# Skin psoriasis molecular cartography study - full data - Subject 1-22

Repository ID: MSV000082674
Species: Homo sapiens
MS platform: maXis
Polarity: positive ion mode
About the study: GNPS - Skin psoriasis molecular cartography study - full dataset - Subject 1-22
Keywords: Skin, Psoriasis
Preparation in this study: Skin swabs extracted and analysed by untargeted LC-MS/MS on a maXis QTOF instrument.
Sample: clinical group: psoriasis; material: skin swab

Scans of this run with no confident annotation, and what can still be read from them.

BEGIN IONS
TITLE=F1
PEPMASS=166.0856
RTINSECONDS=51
107.0484 3 C7H7O+
120.0815 46 C8H10N+
121.0844 6
125.9868 3
131.0443 2
149.0922 2
166.0858 100 C9H12NO2+ precursor
END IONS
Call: C9H12NO2+; most likely C9H11NO2 as [M+H]+. No structure assigned. This scan alone may not settle the call. Estimated probability 0.79.
Chance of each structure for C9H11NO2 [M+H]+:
- Phenylalanine, NC(Cc1ccccc1)C(=O)O 29%
- something else 71%

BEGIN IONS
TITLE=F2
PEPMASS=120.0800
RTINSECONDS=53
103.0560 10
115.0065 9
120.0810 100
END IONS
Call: Tentative composition C8H10N+. This scan alone may not settle the call.

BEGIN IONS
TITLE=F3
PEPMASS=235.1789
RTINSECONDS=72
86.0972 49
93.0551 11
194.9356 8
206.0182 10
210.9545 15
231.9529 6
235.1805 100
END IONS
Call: Tentative composition C14H23N2O+.

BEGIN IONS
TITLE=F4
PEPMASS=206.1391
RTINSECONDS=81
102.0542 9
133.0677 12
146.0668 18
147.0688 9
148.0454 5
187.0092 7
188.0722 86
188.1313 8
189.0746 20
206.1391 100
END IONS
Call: Ion formula C9H20NO4+; adduct and structure open.

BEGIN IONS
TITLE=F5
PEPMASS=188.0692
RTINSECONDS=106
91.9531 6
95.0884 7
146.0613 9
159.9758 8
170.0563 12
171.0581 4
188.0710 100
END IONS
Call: Ion formula C11H10NO2+; adduct and structure open. This scan alone may not settle the call.

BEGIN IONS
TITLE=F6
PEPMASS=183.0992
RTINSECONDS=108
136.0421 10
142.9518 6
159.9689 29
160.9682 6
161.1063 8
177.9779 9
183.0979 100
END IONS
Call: Tentative composition C8H16NaO3+. This scan alone may not settle the call.

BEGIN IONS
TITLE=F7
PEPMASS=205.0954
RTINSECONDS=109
146.0631 6
159.0904 4 C10H11N2+
170.0589 6 C11H8NO+
186.9518 5
188.0699 100 C11H10NO2+
189.0725 15
205.0985 29 C11H13N2O2+ precursor
END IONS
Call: [M+H]+ of C11H12N2O2; best candidate, uncertain: Tryptophan, NC(Cc1c[nH]c2ccccc12)C(=O)O. This scan alone may not settle the call. Estimated probability 0.51.
Chance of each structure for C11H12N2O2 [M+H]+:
- Tryptophan, NC(Cc1c[nH]c2ccccc12)C(=O)O 51%
- something else 49%

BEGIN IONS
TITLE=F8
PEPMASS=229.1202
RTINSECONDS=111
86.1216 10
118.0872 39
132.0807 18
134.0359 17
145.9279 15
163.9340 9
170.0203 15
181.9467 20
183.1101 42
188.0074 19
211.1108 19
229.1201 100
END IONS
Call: Tentative composition C15H17O2+. This scan alone may not settle the call.

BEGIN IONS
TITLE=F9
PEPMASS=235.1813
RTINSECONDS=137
86.0963 14 C5H12N+
87.1025 1
235.1815 100 C14H23N2O+ precursor
END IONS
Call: Tentative composition C14H23N2O+. Estimated probability 0.62.

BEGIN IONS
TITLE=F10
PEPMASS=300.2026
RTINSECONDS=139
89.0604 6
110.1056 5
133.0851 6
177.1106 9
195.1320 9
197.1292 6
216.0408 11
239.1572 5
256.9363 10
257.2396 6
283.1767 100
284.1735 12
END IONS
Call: Precursor loses NH3 to 283.1767. Small ions: 89.0604 C4H9O2+.

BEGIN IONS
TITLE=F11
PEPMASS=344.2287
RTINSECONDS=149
133.0860 13 C6H13O3+ from *CCOCCOCCO
177.1123 9 C8H17O4+ from *CCOCCOCCOCCO
239.1541 5
327.2014 100 C14H31O8+
328.2041 16
329.2054 5
344.2294 19 C14H34NO8+ precursor
END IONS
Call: Likely heptaethylene glycol, OCCOCCOCCOCCOCCOCCOCCO (C14H30O8, [M+NH4]+). Class: Organooxygen compounds. This scan alone may not settle the call. Estimated probability 0.88.
Chance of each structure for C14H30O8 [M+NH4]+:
- heptaethylene glycol, OCCOCCOCCOCCOCCOCCOCCO 88%
- something else 12%

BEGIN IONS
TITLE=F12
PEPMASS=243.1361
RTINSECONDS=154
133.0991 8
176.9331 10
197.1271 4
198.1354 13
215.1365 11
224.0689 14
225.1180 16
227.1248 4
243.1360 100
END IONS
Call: Tentative composition C14H20NaO2+. This scan alone may not settle the call.

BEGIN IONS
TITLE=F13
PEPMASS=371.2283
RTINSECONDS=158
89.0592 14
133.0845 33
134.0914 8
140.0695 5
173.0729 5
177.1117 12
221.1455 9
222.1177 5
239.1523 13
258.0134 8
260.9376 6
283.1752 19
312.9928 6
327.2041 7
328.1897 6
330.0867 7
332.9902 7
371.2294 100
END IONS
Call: Ion formula C16H35O9+; adduct and structure open.

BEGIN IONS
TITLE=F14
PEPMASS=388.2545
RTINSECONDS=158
89.0589 14 C4H9O2+ from *CCOCCO
133.0842 9
177.1101 6
221.1407 7
371.2262 100 C16H35O9+
372.2281 16
388.2535 22 C16H38NO9+ precursor
END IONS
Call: Likely Octaethylene glycol, OCCOCCOCCOCCOCCOCCOCCOCCO (C16H34O9, [M+NH4]+). Class: Organooxygen compounds. This scan alone may not settle the call. Estimated probability 0.85.
Chance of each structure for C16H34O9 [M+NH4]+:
- Octaethylene glycol, OCCOCCOCCOCCOCCOCCOCCOCCO 85%
- something else 15%

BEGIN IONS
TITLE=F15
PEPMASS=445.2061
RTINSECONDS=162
131.0859 6 C10H11+
133.1012 5 C10H13+
148.0893 7
163.0788 5
183.1159 5 C14H15+
193.0830 7
199.1114 5 C14H15O+
217.1271 5
229.1284 8
235.1367 9
247.1344 28 C15H19O3+
265.1437 100 C15H21O4+
266.1475 11
267.1457 4
282.0148 4
429.2352 6
429.2793 4
END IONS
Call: C21H33O10+; most likely C21H32O10 as [M+H]+. No structure assigned. This scan alone may not settle the call. Estimated probability 0.85.
Chance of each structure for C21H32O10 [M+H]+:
- dihydrophaseic acid 4-O-glucoside, CC(C=CC1(O)C2(C)COC1(C)CC(OC1OC(CO)C(O)C(O)C1O)C2)=CC(=O)O 29%
- something else 71%
